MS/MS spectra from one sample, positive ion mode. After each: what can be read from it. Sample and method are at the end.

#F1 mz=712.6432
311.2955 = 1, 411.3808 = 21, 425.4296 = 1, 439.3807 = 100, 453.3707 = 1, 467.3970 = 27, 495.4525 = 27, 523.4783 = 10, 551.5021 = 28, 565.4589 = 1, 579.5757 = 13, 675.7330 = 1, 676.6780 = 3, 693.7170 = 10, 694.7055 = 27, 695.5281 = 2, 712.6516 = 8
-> The ion is C43H86NO6+. tR 26.1 min.

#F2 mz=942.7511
267.2173 = 3, 269.2712 = 4, 285.2244 = 4, 287.2352 = 3, 311.2427 = 3, 317.2648 = 6, 335.2908 = 4, 337.3007 = 20, 339.3281 = 3, 571.5621 = 2, 595.6005 = 5 [C39H79O3+], 597.5564 = 69, 599.5798 = 9, 619.5609 = 3, 621.5848 = 100 [C43H75NO+•], 623.5646 = 90 [C42H73NO2+•], 624.1881 = 3, 625.6652 = 5 [C45H85+], 637.6173 = 3, 643.5714 = 2, 645.5566 = 22 [C45H73O2+], 647.5842 = 24 [C41H77NO4+•], 649.6744 = 4, 882.9114 = 4, 907.8525 = 8, 924.0354 = 4, 925.1588 = 10, 925.8792 = 99
-> Tentative composition C61H100NO6+. tR 26.2 min.

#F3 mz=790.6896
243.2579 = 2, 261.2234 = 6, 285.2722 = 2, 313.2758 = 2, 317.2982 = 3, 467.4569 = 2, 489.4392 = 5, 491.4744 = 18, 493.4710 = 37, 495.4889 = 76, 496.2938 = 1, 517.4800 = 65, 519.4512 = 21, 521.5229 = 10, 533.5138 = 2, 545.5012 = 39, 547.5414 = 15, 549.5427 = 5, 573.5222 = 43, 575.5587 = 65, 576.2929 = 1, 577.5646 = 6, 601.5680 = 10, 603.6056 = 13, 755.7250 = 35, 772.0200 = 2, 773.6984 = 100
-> Tentative composition C49H92NO6+. A better scan would help confirm this. tR 26.3 min.

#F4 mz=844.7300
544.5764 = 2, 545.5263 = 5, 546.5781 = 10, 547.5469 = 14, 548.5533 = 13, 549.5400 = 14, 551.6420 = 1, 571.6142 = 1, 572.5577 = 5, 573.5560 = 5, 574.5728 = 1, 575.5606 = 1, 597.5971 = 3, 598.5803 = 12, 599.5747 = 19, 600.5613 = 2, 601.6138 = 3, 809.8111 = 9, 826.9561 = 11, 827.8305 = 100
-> Tentative composition C53H96NO6+. The selected precursor is its M+2 isotope peak. tR 26.4 min.

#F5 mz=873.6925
571.5422 = 6, 573.5443 = 7 [C35H73O5+], 593.5587 = 100, 594.5228 = 4, 595.5418 = 94, 596.5196 = 4, 597.5552 = 6 [C39H74NaO2+], 619.5434 = 88, 620.5977 = 4, 621.5691 = 17, 855.8337 = 5, 856.9170 = 3
-> The ion is C55H94NaO6+. A better scan would help confirm this. tR 26.4 min.

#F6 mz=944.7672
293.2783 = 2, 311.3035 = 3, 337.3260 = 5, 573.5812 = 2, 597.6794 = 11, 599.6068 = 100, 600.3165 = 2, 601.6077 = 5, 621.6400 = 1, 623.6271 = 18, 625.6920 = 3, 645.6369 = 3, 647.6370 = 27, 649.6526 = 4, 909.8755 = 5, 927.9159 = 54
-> Tentative composition C61H102NO6+. tR 26.5 min.

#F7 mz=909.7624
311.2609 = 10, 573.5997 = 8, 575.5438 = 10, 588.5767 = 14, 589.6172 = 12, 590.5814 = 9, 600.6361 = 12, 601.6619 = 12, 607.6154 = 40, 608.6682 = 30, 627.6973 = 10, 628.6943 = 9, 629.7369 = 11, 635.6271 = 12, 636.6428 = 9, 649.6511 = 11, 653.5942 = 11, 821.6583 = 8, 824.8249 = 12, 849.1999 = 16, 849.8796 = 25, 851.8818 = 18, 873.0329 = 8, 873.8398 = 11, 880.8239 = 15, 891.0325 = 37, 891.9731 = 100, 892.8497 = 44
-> Tentative composition C57H101N2O6+. Another ion of the same compound would help confirm this. tR 26.6 min.

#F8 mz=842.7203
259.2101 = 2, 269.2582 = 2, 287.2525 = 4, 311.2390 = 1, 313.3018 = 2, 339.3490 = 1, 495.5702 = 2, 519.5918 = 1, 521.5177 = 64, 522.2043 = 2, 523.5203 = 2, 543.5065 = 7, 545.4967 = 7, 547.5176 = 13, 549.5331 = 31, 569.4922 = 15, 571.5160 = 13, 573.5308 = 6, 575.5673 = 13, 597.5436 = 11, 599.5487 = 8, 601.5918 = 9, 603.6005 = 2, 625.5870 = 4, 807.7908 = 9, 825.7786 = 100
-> Tentative composition C53H96NO6+. tR 26.6 min.

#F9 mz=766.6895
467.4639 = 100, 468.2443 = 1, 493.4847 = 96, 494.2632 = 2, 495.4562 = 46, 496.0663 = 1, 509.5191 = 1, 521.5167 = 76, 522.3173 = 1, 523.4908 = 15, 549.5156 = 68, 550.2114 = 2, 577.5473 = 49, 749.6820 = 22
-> Tentative composition C47H92NO6+. tR 26.6 min.

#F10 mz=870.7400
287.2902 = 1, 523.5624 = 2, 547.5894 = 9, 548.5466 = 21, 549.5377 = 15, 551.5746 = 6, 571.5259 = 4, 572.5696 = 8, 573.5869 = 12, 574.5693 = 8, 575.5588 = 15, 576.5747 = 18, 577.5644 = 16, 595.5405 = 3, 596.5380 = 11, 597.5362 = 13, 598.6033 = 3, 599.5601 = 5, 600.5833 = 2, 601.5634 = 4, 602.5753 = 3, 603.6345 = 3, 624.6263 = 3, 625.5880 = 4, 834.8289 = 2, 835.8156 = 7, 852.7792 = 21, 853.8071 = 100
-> Tentative composition C55H98NO6+. The selected precursor is its M+2 isotope peak. tR 26.6 min.

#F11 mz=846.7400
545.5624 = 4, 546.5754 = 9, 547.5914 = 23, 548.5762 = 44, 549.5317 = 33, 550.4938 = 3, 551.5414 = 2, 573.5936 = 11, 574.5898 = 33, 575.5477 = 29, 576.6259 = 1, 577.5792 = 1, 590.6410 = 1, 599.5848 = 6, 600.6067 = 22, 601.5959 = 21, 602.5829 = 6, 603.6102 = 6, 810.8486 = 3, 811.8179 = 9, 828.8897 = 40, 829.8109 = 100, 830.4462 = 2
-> Tentative composition C53H98NO6+. The selected precursor is its M+2 isotope peak. tR 26.8 min.

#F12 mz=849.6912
95.0852 = 2 [C7H11+], 97.1008 = 1, 109.1010 = 1 [C8H13+], 121.1011 = 1, 123.1166 = 1 [C9H15+], 135.1168 = 1, 211.2053 = 1 [C14H27O+], 237.2212 = 1, 263.2367 = 2 [C18H31O+], 303.2293 = 1 [C18H32NaO2+], 545.4556 = 1 [C35H61O4+], 547.4720 = 18 [C35H63O4+], 548.4750 = 5, 567.4388 = 1, 569.4537 = 20, 570.4573 = 5, 573.4871 = 4 [C37H65O4+], 574.4909 = 1, 595.4696 = 5, 596.4735 = 2, 599.5033 = 8 [C39H67O4+], 600.5070 = 2, 601.5211 = 1, 621.4849 = 11 [C39H66NaO4+], 622.4890 = 3, 623.5015 = 1, 849.6932 = 100 [C53H94NaO6+ (precursor)]
-> Tentative composition C53H94NaO6+. tR 26.8 min.

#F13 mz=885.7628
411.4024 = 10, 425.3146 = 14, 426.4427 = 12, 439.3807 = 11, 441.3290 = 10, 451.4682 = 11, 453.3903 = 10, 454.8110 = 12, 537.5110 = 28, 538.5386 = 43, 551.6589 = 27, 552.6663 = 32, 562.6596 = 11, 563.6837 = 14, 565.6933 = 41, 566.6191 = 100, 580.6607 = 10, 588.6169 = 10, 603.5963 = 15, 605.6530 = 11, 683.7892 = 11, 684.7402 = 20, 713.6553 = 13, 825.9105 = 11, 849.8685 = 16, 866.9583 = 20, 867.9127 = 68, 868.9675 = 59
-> Tentative composition C55H101N2O6+. Another ion of the same compound would help confirm this. tR 26.9 min.

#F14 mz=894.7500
267.2414 = 1, 269.2936 = 1, 285.2373 = 2, 287.2448 = 1, 293.2617 = 3, 311.2781 = 6, 313.2871 = 4, 317.2607 = 3, 547.5436 = 6 [C37H71O2+], 549.5451 = 100, 573.5804 = 17, 575.5814 = 32, 577.5600 = 1, 595.5301 = 6 [C37H71O5+], 597.5325 = 5, 599.5785 = 6, 621.5469 = 19 [C42H71NO2+•], 623.5983 = 8, 637.5157 = 1, 649.5946 = 6, 859.8188 = 4, 877.8281 = 55
-> The ion is C57H100NO6+. Likely class: Glycerolipids. A better scan would help confirm this. tR 26.9 min.

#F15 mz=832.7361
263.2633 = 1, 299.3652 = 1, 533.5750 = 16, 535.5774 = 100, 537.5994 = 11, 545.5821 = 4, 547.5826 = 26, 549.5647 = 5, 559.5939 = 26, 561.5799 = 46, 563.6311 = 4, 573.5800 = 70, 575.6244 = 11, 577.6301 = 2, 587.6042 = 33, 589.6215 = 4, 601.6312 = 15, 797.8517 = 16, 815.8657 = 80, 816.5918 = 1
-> Tentative composition C52H98NO6+. tR 27.0 min.

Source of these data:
Source: Homo sapiens
Mass spectrometer: LTQ Velos ETD
Material: blood plasma
Method: LC-MS/MS lipidomics, positive mode
Data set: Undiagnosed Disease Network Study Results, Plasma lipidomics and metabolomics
